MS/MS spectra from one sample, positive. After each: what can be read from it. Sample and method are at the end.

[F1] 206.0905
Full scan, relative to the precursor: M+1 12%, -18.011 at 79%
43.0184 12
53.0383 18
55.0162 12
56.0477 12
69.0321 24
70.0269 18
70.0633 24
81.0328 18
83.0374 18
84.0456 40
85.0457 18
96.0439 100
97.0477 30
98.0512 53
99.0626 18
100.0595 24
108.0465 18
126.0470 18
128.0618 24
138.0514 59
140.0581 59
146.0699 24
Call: Mass differences fit C2H4O2 to 146.0699. Small ions: 84.0456 C4H6NO+, 53.0383 C4H5+, 43.0184 C2H3O+. Possible markers: 84.0456 (glutamate or glutamine fragment). RT 7.4 min.

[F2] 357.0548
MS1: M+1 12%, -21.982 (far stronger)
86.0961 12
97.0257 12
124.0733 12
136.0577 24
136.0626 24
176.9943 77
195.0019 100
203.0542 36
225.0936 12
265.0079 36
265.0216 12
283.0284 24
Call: Mass differences fit C6H10O5 to 195.0019. Small ions: 86.0961 C5H12N+. Tentative formulas, best first: C10H15N4NaO7P+, score 0.31. RT 7.3 min.

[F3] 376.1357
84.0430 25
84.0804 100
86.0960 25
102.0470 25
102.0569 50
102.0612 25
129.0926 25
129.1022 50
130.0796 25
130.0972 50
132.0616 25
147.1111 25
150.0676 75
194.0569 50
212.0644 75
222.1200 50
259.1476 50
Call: Small ions: 147.1111 C6H15N2O2+, 86.0960 C5H12N+, 84.0804 C5H10N+. Possible markers: 86.0960 (leucine or isoleucine immonium), 84.0804 (lysine or pipecolate immonium). The spectrum may be mixed. RT 7.3 min.

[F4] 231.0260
43.0138 20
70.0621 100
73.0203 20
80.9708 20
85.0275 60 C4H5O2+ loss of CH7O6P
85.0353 40
97.0421 20
98.0372 20
98.9842 40 H4O4P+ loss of C5H8O4
115.0387 40 C5H7O3+ loss of H5O5P
213.0827 20
Call: Tentative composition C5H12O8P+. RT 7.4 min.
Structure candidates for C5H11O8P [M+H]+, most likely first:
Ribose-5-phosphate, O=CC(O)C(O)C(O)COP(=O)(O)O 30%
Ribulose 5-phosphate, O=C(CO)C(O)C(O)COP(=O)(O)O 6%
none of these 64%

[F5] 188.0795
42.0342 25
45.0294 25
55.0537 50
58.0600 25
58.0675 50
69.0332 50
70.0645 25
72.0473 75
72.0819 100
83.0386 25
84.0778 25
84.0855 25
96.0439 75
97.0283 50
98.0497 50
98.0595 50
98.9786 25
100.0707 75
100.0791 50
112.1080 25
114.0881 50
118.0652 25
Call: Small ions: 118.0652 C8H8N+, 72.0819 C4H10N+, 70.0645 C4H8N+, 55.0537 C4H7+, 42.0342 C2H4N+. Possible markers: 70.0645 (proline immonium). The spectrum may be mixed. RT 7.4 min.

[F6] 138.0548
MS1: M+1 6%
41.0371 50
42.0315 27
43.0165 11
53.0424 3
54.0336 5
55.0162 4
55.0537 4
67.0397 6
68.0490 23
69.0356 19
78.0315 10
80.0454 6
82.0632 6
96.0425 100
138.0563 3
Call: Tentative composition C7H8NO2+. May be an in-source fragment. Much of the strong signal is not assigned to this ion. RT 7.3 min.

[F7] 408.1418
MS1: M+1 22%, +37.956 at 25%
56.0508 11 C3H6N+
70.0598 11
84.0404 23
84.0456 17 C4H6NO+
102.0484 11
104.0540 42 C4H10NS+
129.1054 11
130.0572 17
133.0307 56 C5H9O2S+
138.0546 11 C7H8NO2+
150.0555 100 C8H8NO2+
150.1003 11
153.0986 11
168.0668 11
187.0776 11 C9H15O2S+
216.0694 23
241.0827 11
242.0742 11 C13H12N3S+ loss of C2H14O8
262.0785 11
277.1019 11
279.0961 28 C13H15N2O5+ loss of C2H11NO3S
288.1932 11 C13H26N3O4+ loss of C2O4S
Call: Ion C15H26N3O8S+, likely [M+H]+ of C15H25N3O8S; structure open. RT 7.3 min.
Structure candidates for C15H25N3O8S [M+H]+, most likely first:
gamma-Glutamyl-gamma-glutamyl-methionine, CSCCC(NC(=O)CCC(NC(=O)CCC(N)C(=O)O)C(=O)O)C(=O)O 30%
Glu-Glu-Met, CSCCC(NC(=O)C(CCC(=O)O)NC(=O)C(N)CCC(=O)O)C(=O)O 8%
CSCCC(NC(=O)C(CCC(=O)O)NC(=O)CCC(N)C(=O)O)C(=O)O (in silico) 6%
none of these 56%

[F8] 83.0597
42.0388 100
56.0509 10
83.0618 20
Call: The ion is C4H7N2+. This scan alone may not settle the call. Much of the strong signal is not assigned to this ion. RT 7.4 min.

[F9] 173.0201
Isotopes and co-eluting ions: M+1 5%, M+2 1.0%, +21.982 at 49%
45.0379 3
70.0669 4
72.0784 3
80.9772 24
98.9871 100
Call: The ion is C3H10O6P+. This scan alone may not settle the call. Much of the strong signal is not assigned to this ion. RT 7.5 min.

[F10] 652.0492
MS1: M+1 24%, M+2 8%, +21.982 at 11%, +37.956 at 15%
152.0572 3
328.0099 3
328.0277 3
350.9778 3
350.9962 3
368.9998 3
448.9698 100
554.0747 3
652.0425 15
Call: Likely inorganic or metal-containing ion. RT 7.4 min.

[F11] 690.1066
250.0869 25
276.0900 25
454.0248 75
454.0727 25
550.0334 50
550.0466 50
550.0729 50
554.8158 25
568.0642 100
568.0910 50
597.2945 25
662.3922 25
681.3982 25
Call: Tentative formulas, best first: C33H24NO16+, score 0.28. The spectrum may be mixed. RT 7.3 min.

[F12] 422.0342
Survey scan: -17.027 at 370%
69.0321 2
97.0283 100 C5H5O2+
113.0339 4 C4H5N2O2+
176.9942 2
227.0710 6 C6H17N2O3P2+ loss of C3HNO9
Call: Likely Uridine 5'-diphosphate, O=c1ccn(C2OC(COP(=O)(O)OP(=O)(O)O)C(O)C2O)c(=O)[nH]1 (C9H14N2O12P2, [M+NH4]+). Likely class: Pyrimidine nucleotides. RT 7.4 min.
Structure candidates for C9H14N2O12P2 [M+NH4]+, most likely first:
Uridine 5'-diphosphate, O=c1ccn(C2OC(COP(=O)(O)OP(=O)(O)O)C(O)C2O)c(=O)[nH]1 88%
none of these 12%

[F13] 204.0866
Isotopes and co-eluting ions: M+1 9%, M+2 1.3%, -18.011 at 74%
43.0175 7 C2H3O+ loss of C6H11NO4
53.0383 5 C4H5+ loss of C4H9NO5
56.0487 5 C3H6N+ loss of C5H8O5
60.0437 6 C2H6NO+ loss of C6H8O4
68.0490 8 C4H6N+ loss of C4H8O5
69.0321 19 C4H5O+ loss of C4H9NO4
70.0645 7 C4H8N+ loss of C4H6O5
72.0426 4
80.0479 11 C5H6N+ loss of C3H8O5
81.0328 14 C5H5O+ loss of C3H9NO4
82.0645 3
83.0117 4
84.0443 23 C4H6NO+ loss of C4H8O4
96.0425 100
97.0270 17 C5H5O2+ loss of C3H9NO3
98.0581 27
99.0444 4 C5H7O2+ loss of C3H7NO3
108.0421 4
109.0288 13 C6H5O2+ loss of C2H9NO3
126.0549 27 C6H8NO2+ loss of C2H6O3
138.0530 92
144.0660 26 C6H10NO3+ loss of C2H4O2
Call: The ion is C8H14NO5+. RT 7.4 min.

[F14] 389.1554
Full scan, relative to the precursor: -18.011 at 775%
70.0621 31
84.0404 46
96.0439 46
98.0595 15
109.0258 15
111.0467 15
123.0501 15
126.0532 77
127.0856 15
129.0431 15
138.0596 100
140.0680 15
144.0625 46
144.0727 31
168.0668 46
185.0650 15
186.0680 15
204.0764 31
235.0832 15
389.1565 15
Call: Tentative composition C16H25N2O9+. RT 7.4 min.

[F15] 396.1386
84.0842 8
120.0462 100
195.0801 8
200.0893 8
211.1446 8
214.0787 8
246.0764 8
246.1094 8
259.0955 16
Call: Tentative composition C17H22N3O8+. This scan alone may not settle the call. Much of the strong signal is not assigned to this ion. RT 7.3 min.

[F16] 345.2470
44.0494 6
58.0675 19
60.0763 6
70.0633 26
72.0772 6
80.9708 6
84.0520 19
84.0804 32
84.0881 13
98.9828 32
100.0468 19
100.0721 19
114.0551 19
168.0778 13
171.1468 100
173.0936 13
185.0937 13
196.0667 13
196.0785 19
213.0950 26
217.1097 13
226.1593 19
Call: Small ions: 114.0551 C5H8NO2+, 84.0804 C5H10N+, 44.0494 C2H6N+. Possible markers: 84.0804 (lysine or pipecolate immonium). The spectrum may be mixed. RT 7.5 min.

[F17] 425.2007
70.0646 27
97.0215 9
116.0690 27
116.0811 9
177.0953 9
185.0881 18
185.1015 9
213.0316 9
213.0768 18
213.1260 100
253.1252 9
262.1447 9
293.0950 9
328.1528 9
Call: Small ions: 116.0690 C5H10NO2+, 70.0646 C4H8N+. Possible markers: 70.0646 (proline immonium). RT 7.4 min.

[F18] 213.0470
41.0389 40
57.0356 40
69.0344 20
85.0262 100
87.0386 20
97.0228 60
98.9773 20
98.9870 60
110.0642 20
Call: The ion is C6H10N2NaO5+. This ion alone may not settle the call. Much of the strong signal is not assigned to this ion. RT 7.5 min.

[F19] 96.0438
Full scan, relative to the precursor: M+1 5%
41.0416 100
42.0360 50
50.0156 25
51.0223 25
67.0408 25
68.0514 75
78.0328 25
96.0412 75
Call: Mass differences fit H2O to 78.0328, CH3NO to 51.0223. RT 7.3 min.

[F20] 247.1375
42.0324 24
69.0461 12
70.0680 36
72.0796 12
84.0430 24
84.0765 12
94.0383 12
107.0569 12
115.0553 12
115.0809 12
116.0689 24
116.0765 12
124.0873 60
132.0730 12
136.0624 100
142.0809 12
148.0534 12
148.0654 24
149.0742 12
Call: Small ions: 72.0796 C4H10N+, 42.0324 C2H4N+. The spectrum may be mixed. RT 7.5 min.

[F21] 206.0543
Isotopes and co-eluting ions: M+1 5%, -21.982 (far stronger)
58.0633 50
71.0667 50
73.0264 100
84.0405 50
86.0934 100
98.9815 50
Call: The ion is C5H14NNaO4P+. This ion alone may not settle the call. Much of the strong signal is not assigned to this ion. RT 7.5 min.

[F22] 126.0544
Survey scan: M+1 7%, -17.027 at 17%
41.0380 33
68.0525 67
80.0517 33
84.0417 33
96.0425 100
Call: The ion is C6H8NO2+. May be an in-source fragment. RT 7.3 min.

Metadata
Species: Homo sapiens
Instrument: ABI Sciex 6600 TripleTOF
Run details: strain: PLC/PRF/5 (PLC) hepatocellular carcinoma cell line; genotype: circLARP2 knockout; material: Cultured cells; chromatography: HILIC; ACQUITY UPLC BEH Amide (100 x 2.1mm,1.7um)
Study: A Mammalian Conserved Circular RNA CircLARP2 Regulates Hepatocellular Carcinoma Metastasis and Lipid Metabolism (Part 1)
